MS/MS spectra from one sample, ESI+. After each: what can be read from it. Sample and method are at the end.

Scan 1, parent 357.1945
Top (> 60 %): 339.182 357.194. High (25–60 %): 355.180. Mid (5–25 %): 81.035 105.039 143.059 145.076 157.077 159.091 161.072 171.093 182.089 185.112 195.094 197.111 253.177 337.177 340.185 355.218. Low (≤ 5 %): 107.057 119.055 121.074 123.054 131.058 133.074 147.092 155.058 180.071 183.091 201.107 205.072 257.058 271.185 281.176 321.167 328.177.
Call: Neutral losses: H2O to 339.182. Low-mass fragments fit 145.076 C9H9N2+. Formula: undetermined. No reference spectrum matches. Elutes at 144 s.

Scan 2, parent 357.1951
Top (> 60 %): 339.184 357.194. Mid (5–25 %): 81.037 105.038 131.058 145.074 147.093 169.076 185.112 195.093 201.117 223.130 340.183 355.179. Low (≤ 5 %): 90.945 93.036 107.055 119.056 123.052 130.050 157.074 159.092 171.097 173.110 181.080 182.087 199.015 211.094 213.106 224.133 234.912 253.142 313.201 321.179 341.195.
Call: Neutral losses: H2O to 339.184. Candidate ion formulas, none certain: C17H30N2O4P+, score 0.27. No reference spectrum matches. Elutes at 147 s.

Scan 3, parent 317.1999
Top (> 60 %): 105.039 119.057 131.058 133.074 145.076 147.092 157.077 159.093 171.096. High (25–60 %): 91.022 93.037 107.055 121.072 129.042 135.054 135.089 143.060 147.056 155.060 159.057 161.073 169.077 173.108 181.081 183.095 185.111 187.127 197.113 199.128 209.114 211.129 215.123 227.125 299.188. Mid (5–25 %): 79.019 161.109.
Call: Neutral losses: H2O to 299.188. Low-mass fragments fit 145.076 C9H9N2+. Formula: undetermined. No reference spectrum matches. Elutes at 143 s.

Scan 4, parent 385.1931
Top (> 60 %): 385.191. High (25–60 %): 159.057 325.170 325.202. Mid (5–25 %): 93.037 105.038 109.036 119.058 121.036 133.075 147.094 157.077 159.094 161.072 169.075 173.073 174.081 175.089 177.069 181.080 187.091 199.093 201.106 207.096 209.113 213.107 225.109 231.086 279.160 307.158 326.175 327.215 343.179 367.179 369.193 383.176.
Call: Ion formula probably C22H26FN2O3+. Elutes at 139 s.

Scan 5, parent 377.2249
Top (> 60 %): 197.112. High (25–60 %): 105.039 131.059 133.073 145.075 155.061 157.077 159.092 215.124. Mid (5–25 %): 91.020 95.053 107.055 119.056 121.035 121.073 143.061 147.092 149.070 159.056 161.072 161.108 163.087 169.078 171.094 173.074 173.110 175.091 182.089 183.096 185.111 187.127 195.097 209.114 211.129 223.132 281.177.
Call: Low-mass fragments fit 155.061 C10H7N2+. Formula: undetermined. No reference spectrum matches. Elutes at 131 s.

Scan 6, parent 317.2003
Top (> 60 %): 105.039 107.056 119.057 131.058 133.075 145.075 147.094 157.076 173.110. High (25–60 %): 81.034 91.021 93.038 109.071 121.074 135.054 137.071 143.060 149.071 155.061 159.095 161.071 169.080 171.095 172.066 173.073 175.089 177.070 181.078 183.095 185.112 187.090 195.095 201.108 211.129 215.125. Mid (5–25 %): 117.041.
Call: Low-mass fragments fit 157.076 C10H9N2+, 143.060 C9H7N2+, 81.034 C5H5O+. Formula: undetermined. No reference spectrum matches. Elutes at 126 s.

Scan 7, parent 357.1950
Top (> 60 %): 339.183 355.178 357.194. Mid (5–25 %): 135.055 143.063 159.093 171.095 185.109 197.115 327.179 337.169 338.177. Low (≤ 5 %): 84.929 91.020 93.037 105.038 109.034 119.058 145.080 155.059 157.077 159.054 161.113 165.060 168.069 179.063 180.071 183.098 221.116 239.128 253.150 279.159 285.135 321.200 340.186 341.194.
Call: Neutral losses: H2O to 339.183. Candidate ion formulas, none certain: C17H30N2O4P+, score 0.30. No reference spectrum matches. Elutes at 149 s.

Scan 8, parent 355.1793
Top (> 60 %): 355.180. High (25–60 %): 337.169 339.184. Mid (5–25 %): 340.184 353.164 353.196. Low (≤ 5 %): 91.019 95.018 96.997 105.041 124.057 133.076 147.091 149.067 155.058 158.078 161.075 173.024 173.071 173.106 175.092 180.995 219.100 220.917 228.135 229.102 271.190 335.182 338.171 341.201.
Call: Neutral losses: H2O to 337.169. Low-mass fragments fit 133.076 C8H9N2+. Formula: undetermined. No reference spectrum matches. Elutes at 152 s.

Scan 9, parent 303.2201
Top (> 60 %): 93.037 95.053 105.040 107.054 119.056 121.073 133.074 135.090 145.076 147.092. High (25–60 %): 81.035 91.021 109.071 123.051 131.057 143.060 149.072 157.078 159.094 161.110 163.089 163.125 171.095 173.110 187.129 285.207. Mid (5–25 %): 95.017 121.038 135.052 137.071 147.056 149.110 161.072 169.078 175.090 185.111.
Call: Low-mass fragments fit 137.071 C7H9N2O+. Formula: undetermined. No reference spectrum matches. Elutes at 126 s.

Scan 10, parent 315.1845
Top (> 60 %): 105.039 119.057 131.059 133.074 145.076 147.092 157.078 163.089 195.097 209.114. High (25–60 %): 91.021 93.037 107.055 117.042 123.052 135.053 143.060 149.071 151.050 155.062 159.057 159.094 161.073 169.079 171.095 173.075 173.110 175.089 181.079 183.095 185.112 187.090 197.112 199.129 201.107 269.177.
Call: Low-mass fragments fit 145.076 C9H9N2+, 143.060 C9H7N2+. Formula: undetermined. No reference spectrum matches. Elutes at 134 s.

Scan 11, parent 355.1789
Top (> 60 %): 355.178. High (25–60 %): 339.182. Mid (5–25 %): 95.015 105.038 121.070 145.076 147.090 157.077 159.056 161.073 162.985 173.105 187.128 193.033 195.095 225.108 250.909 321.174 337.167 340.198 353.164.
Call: Neutral losses: H2O to 337.167. Low-mass fragments fit 145.076 C9H9N2+. Formula: undetermined. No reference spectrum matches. Elutes at 142 s.

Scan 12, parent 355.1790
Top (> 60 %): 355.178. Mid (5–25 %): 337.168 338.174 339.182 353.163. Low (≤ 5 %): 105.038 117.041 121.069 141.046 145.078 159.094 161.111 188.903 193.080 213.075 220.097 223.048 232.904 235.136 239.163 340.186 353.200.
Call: Neutral losses: H2O to 337.168. Candidate ion formulas, none certain: C17H28N2O4P+, score 0.85. The first would be C17H27N2O4P as [M+H]+. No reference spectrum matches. Elutes at 138 s.

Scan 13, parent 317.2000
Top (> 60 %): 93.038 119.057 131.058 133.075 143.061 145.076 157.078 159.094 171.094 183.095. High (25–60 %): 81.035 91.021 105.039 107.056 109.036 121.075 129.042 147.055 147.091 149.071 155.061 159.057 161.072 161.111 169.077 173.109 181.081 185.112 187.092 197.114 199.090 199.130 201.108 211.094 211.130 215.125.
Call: Low-mass fragments fit 145.076 C9H9N2+. Formula: undetermined. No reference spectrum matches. Elutes at 142 s.

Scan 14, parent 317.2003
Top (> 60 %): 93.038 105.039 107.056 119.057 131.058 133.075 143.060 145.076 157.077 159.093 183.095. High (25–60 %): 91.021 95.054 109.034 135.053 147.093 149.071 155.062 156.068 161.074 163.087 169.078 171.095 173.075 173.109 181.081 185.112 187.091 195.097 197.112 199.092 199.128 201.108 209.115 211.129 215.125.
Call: Low-mass fragments fit 145.076 C9H9N2+, 143.060 C9H7N2+. Formula: undetermined. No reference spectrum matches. Elutes at 137 s.

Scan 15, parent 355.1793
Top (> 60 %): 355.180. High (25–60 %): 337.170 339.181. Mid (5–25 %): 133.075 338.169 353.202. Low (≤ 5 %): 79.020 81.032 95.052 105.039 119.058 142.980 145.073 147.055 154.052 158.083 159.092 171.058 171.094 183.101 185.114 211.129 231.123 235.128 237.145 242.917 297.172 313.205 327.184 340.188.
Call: Neutral losses: CO to 327.184. Formula: undetermined. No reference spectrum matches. Elutes at 140 s.

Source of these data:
Sample origin: Sarcophyton glaucum
MS platform: maXis
This injection: material: soft coral tissue, dried; genotype: clade F; method: C18 reverse phase, ESI positive, maXis; extract: dichloromethane-methanol (1:1); latitude and longitude as deposited: 7.27 N, 134.53 E
Project: Sarcophyton coral samples from Palau
